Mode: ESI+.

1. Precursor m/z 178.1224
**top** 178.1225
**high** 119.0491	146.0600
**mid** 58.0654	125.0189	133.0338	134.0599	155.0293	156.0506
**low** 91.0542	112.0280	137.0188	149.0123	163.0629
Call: Ion formula probably C11H16NO+. Eluted at 135 s.

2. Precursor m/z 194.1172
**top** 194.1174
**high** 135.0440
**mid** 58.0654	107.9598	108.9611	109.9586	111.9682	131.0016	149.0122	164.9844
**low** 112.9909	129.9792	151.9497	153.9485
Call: Ion formula probably C11H16NO2+. Eluted at 136 s.

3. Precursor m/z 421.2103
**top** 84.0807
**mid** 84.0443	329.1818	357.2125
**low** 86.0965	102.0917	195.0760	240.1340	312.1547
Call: By mass alone: 84.0807 C5H10N+, 84.0443 C4H6NO+. Tentative formulas, best first: C17H33N4O6S+ (score 0.20, explains 94%). Eluted at 137 s.

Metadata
Organism: Gorilla gorilla
MS platform: Q Exactive
Preparation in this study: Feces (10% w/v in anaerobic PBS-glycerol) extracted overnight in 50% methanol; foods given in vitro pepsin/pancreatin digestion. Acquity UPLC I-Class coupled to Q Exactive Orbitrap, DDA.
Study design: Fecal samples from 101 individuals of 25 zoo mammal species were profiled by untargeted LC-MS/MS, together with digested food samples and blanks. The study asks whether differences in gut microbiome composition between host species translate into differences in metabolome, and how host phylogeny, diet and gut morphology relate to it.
Material: feces
Extract: 50% methanol
Method: LC-MS/MS, Q Exactive, DDA
Study: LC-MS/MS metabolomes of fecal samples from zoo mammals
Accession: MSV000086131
